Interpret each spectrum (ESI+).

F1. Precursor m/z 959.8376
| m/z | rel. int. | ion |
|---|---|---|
| 67.055 | 47 | C5H7+ |
| 69.071 | 31 | C5H9+ |
| 71.086 | 24 | C5H11+ |
| 74.097 | 24 | C4H12N+ |
| 79.055 | 23 | C6H7+ |
| 81.071 | 90 | C6H9+ |
| 83.086 | 33 | C6H11+ |
| 88.113 | 100 | C5H14N+ |
| 93.070 | 34 | C7H9+ |
| 95.086 | 61 | C7H11+ |
| 102.128 | 33 | C6H16N+ |
| 109.101 | 48 | C8H13+ |
| 121.101 | 38 | C9H13+ |
| 923.762 | 34 |  |
ID: Best ion formula, uncertain: C59H111N2O7+. Another ion of the same compound would help confirm this. tR 12.6 min.

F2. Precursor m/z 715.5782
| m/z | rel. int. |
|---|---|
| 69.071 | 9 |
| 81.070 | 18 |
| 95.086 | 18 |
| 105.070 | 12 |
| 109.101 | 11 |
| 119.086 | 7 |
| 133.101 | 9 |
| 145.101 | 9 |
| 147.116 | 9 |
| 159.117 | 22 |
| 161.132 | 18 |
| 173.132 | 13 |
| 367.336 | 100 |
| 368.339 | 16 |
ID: Small ions: 161.132 C12H17+, 159.117 C12H15+, 145.101 C11H13+, 133.101 C10H13+, 119.086 C9H11+, 109.101 C8H13+, 105.070 C8H9+, 95.086 C7H11+, 81.070 C6H9+, 69.071 C5H9+. No confident formula. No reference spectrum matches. tR 12.7 min.

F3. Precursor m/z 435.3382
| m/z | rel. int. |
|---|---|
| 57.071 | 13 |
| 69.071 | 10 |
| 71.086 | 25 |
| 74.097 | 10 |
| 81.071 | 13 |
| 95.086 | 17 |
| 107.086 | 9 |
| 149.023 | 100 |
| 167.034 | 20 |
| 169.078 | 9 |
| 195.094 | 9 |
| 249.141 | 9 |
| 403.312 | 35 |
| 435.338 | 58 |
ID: Neutral losses: CH4O to 403.312. Small ions: 107.086 C8H11+, 95.086 C7H11+, 81.071 C6H9+, 74.097 C4H12N+, 71.086 C5H11+, 69.071 C5H9+, 57.071 C4H9+. No confident formula. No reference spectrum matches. tR 12.7 min.

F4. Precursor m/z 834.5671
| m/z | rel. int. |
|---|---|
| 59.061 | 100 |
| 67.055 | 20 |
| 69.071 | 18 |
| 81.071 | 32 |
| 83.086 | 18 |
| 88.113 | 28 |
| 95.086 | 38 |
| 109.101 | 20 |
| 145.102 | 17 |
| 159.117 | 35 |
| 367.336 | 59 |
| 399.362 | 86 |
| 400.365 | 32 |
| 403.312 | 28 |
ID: Small ions: 159.117 C12H15+, 145.102 C11H13+, 109.101 C8H13+, 95.086 C7H11+, 88.113 C5H14N+, 83.086 C6H11+, 81.071 C6H9+, 69.071 C5H9+, 67.055 C5H7+, 59.061 C2H7N2+. No confident formula. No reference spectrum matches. tR 12.7 min.

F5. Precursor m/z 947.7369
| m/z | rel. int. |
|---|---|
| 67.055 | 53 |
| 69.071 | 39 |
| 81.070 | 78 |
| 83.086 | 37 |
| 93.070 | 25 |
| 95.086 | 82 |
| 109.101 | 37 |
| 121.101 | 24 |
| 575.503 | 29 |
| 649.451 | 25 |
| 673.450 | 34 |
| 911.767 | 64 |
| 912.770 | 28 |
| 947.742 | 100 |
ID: Neutral losses: HCl to 911.767. Small ions: 121.101 C9H13+, 109.101 C8H13+, 95.086 C7H11+, 93.070 C7H9+, 83.086 C6H11+, 81.070 C6H9+, 69.071 C5H9+, 67.055 C5H7+. No confident formula. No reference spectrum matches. tR 12.7 min.

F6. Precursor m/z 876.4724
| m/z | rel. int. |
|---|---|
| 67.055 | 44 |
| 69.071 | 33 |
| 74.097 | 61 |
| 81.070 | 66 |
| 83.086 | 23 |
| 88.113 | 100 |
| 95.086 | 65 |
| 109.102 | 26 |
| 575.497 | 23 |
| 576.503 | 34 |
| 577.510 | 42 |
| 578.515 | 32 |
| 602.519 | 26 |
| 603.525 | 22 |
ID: Small ions: 109.102 C8H13+, 95.086 C7H11+, 88.113 C5H14N+, 83.086 C6H11+, 81.070 C6H9+, 74.097 C4H12N+, 69.071 C5H9+, 67.055 C5H7+. No confident formula. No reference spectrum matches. tR 12.7 min.

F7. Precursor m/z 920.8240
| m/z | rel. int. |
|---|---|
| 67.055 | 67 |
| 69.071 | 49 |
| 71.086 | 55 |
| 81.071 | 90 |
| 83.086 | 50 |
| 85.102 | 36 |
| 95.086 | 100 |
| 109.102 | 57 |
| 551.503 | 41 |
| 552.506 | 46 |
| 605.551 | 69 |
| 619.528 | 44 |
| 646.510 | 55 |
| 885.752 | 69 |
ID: Small ions: 109.102 C8H13+, 95.086 C7H11+, 85.102 C6H13+, 83.086 C6H11+, 81.071 C6H9+, 71.086 C5H11+, 69.071 C5H9+, 67.055 C5H7+. No confident formula. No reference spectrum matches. tR 12.7 min.

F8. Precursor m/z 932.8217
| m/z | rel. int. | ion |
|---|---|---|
| 67.055 | 44 | C5H7+ |
| 69.071 | 29 | C5H9+ |
| 79.055 | 32 | C6H7+ |
| 81.071 | 64 | C6H9+ |
| 93.070 | 46 | C7H9+ |
| 95.086 | 64 | C7H11+ |
| 102.128 | 100 |  |
| 107.086 | 28 | C8H11+ |
| 121.101 | 30 | C9H13+ |
| 261.221 | 80 | C18H29O+ |
| 599.504 | 54 |  |
| 601.519 | 36 | C39H69O4+ |
| 605.551 | 39 | C39H73O4+ |
| 883.775 | 38 | C57H103O6+ loss of CH7NO |
ID: Best ion formula, uncertain: C58H110NO7+. tR 12.8 min.

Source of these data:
Species: Homo sapiens
Sample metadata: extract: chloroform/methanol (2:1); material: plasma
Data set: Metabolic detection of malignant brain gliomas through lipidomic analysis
